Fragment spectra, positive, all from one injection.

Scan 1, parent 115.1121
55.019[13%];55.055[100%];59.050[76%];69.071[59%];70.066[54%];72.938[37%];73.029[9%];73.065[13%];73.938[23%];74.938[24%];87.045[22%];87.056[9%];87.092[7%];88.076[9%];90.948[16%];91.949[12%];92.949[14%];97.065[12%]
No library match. No confident formula. Precursor loses C3H6 to 73.065, C2H6O to 69.071, C4H8 to 59.050. Low-mass fragments fit 87.092 C4H11N2+, 73.065 C4H9O+, 70.066 C4H8N+, 69.071 C5H9+, 59.050 C3H7O+. Observed at 30 s. Energy setting: 40.

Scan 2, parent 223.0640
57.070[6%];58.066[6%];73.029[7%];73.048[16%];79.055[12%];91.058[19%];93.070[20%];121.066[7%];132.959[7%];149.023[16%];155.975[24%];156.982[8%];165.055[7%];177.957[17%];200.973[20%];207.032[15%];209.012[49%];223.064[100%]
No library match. No confident formula. Low-mass fragments fit 121.066 C8H9O+, 93.070 C7H9+, 79.055 C6H7+, 73.029 C3H5O2+, 58.066 C3H8N+, 57.070 C4H9+. Observed at 30 s. Energy setting: 40.

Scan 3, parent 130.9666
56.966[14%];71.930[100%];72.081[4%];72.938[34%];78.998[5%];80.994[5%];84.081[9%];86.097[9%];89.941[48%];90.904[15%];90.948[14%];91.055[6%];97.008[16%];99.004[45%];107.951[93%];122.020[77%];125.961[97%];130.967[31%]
Reads as iron adduct ion (FeC2H5NO2+). Observed at 30 s. Energy setting: 40.

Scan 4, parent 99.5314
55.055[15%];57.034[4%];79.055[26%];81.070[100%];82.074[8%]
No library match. No confident formula. The spectrum may be mixed. Observed at 31 s. Energy setting: 40.

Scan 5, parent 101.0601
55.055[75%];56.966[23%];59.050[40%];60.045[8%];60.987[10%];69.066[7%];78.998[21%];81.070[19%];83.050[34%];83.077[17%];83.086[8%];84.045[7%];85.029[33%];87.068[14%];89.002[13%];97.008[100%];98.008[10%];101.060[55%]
Likely formula C5H8O2 ([M+H]+, ion C5H9O2+). Observed at 31 s. Energy setting: 40.

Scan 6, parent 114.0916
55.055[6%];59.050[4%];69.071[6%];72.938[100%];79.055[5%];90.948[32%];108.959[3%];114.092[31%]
Tentative composition C6H12NO+. Some main peaks are unassigned, so the spectrum may be mixed. The spectrum may be mixed. Observed at 32 s. Energy setting: 40.

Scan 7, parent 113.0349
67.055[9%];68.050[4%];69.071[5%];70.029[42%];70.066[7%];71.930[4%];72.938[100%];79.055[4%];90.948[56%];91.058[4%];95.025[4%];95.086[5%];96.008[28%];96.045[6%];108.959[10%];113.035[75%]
Likely formula C4H4N2O2 ([M+H]+, ion C4H5N2O2+). The spectrum may be mixed. Observed at 33 s. Energy setting: 40.

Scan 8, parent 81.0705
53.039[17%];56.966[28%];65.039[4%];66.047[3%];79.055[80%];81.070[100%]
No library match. No confident formula. Precursor loses C2H4 to 53.039. Low-mass fragments fit 79.055 C6H7+, 53.039 C4H5+. Observed at 33 s. Energy setting: 40.

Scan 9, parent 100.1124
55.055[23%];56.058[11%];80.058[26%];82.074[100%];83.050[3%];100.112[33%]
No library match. No confident formula. Low-mass fragments fit 55.055 C4H7+. The spectrum may be mixed. Observed at 33 s. Energy setting: 40.

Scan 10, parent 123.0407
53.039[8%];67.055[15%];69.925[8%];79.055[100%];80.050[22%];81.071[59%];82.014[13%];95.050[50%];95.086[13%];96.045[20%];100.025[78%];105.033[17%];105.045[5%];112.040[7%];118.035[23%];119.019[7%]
Reads as magnesium adduct ion (MgC4H7N2O+). A better scan would help confirm this. Observed at 33 s. Energy setting: 40.

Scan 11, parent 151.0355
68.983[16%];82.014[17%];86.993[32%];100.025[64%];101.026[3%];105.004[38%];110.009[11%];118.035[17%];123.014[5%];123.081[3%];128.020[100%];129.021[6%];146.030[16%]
Reads as magnesium adduct ion (MgC5H7N2O2+). Observed at 33 s. Energy setting: 40.

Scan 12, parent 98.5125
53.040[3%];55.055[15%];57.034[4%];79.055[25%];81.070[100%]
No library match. No confident formula. The spectrum may be mixed. Observed at 34 s. Energy setting: 40.

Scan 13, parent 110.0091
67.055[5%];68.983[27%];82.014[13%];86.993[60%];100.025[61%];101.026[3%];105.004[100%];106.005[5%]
Reads as magnesium adduct ion (MgC3H4NO2+). Observed at 34 s. Energy setting: 40.

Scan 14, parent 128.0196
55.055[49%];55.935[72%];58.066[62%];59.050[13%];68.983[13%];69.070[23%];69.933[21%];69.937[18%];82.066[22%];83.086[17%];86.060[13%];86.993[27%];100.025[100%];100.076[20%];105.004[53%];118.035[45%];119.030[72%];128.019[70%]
Reads as magnesium adduct ion (MgC3H6NO3+). Observed at 34 s. Energy setting: 40.

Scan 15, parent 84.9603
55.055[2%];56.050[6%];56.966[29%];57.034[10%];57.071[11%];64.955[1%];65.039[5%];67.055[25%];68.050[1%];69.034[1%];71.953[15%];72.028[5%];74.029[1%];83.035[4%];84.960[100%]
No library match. No confident formula. Precursor loses CO to 56.966. Observed at 34 s. Energy setting: 40.

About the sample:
Sample origin: Mus musculus
Instrument: ABI Sciex 5600 TripleTOF
Study design: Ovariectomized mice were given irisin or saline, with sham-operated mice as controls, to test effects on bone repair and gut protection. Fecal metabolomics was run on mice.
Treatment: ovariectomy plus saline injection
Material: Feces
Run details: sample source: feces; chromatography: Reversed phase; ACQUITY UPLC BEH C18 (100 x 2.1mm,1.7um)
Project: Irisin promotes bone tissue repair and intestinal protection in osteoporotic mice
